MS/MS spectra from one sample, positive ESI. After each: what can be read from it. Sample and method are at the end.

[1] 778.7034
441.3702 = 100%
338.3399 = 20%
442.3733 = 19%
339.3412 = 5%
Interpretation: Ion formula probably C52H92NO3+. (p = 0.59). Elutes at 855 s.
Fragment ions: 338.3399: C22H44NO+ | 441.3702: C30H49O2+

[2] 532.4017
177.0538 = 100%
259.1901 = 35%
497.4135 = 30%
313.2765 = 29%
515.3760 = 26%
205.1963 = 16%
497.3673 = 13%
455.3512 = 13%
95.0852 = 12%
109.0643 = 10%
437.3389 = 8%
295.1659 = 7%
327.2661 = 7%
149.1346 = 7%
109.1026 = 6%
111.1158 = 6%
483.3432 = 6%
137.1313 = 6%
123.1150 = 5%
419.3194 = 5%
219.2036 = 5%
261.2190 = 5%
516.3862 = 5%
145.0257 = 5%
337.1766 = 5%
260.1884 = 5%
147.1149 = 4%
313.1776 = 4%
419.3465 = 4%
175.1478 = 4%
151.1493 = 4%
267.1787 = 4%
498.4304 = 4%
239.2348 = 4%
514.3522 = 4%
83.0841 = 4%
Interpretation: Neutral losses: NH3 to 515.3760. Low-mass fragments fit 137.1313 C10H17+, 111.1158 C8H15+, 109.0643 C7H9O+, 95.0852 C7H11+. Elutes at 858 s.

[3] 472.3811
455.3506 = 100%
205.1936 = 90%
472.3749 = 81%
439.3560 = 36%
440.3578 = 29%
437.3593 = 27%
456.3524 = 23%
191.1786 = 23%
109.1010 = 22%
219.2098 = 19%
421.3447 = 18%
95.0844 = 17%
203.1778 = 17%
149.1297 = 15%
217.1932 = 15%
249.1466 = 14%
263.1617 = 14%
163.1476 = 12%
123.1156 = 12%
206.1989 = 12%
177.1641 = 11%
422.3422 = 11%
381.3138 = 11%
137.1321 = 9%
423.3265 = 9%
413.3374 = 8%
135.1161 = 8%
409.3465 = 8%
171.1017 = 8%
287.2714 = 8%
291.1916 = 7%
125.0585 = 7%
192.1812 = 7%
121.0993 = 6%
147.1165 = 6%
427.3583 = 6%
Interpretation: Low-mass fragments fit 163.1476 C12H19+, 147.1165 C11H15+, 137.1321 C10H17+, 135.1161 C10H15+, 123.1156 C9H15+, 109.1010 C8H13+, 95.0844 C7H11+. Ranked ion formulas (unconfirmed): C27H54NO3S+, score 0.11. Elutes at 859 s.

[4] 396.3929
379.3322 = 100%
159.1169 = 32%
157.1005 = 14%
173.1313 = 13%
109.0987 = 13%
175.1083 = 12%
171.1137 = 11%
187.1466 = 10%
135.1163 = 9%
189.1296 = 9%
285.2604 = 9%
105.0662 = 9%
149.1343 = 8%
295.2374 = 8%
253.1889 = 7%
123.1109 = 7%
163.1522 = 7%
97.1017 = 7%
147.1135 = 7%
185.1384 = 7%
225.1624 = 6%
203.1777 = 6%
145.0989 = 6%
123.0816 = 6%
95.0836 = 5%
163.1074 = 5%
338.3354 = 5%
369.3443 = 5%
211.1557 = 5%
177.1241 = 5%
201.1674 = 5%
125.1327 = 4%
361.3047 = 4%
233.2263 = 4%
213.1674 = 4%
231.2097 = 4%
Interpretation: Low-mass fragments fit 173.1313 C13H17+, 157.1005 C12H13+, 135.1163 C10H15+. Elutes at 857 s.

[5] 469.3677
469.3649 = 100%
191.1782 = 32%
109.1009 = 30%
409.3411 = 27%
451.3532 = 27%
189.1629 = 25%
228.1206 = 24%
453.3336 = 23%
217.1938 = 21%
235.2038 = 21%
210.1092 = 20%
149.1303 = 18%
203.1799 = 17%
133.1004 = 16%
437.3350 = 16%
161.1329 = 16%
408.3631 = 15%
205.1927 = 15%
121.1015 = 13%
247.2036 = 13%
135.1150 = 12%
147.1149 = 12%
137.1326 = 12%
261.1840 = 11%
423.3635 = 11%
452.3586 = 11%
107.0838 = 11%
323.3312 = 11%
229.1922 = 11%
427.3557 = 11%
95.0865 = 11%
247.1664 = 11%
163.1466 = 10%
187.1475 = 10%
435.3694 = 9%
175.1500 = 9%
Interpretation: Ion formula probably C31H49O3+. Possibly formed in the source. Elutes at 860 s.

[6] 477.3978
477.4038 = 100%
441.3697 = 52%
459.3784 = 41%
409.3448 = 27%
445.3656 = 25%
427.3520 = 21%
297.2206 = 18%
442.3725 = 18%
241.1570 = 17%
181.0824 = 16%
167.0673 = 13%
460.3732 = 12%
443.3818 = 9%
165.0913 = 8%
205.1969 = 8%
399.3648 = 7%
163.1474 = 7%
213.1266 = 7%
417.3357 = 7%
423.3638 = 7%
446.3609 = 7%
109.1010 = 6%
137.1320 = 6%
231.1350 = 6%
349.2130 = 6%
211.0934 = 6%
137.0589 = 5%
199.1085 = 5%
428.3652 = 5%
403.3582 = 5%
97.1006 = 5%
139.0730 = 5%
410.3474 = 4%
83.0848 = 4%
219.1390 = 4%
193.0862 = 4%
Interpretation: Low-mass fragments fit 163.1474 C12H19+, 137.1320 C10H17+, 109.1010 C8H13+, 97.1006 C7H13+, 83.0848 C6H11+. Elutes at 859 s.

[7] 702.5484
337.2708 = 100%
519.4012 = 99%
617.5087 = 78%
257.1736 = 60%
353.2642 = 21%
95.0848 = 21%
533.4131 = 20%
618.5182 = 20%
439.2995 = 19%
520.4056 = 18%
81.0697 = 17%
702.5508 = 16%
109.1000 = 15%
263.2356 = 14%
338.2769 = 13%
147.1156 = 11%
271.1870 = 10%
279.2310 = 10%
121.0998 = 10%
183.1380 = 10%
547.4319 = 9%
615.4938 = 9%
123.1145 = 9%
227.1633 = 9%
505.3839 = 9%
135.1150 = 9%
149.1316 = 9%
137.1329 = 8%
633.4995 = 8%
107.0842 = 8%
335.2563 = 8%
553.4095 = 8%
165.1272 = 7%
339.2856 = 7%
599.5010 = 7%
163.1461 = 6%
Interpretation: Low-mass fragments fit 147.1156 C11H15+, 109.1000 C8H13+, 107.0842 C8H11+, 95.0848 C7H11+, 81.0697 C6H9+. Elutes at 856 s.

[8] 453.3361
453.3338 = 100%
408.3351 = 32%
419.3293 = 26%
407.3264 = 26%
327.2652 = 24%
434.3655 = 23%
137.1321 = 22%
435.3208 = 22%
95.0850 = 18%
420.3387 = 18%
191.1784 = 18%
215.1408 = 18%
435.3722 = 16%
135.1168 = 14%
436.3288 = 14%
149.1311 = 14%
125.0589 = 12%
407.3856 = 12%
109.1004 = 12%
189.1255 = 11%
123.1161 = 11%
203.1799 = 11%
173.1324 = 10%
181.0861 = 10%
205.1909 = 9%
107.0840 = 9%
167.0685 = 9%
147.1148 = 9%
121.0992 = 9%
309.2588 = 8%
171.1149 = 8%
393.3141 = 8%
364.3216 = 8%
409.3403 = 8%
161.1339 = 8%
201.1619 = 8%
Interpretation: Ion formula probably C30H45O3+. Possibly formed in the source. (p = 0.61). Elutes at 857 s.
Fragment ions: 95.0850: C7H11+ | 107.0840: C8H11+ | 109.1004: C8H13+ | 123.1161: C9H15+ | 125.0589: C7H9O2+ | 135.1168: C10H15+ | 137.1321: C10H17+ | 167.0685: C9H11O3+ | 171.1149: C13H15+ | 189.1255: C13H17O+ | 201.1619: C15H21+ | 215.1408: C15H19O+ | 327.2652: C23H35O+ | 393.3141: C28H41O+ loss of C2H4O2 | 407.3264: C29H43O+ loss of CH2O2 | 408.3351: C29H44O+• | 435.3208: C30H43O2+ loss of H2O | 436.3288: C30H44O2+• | 453.3338: precursor

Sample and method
Organism: Euphorbia abdelkuri
Acquired on: maXis
Run details: material: whole plant, pooled specimens; method: LC-MS/MS reverse phase C18, ESI positive, qTOF maXis II; setting: botanical garden greenhouse; extract: ethyl acetate then acetonitrile
Title: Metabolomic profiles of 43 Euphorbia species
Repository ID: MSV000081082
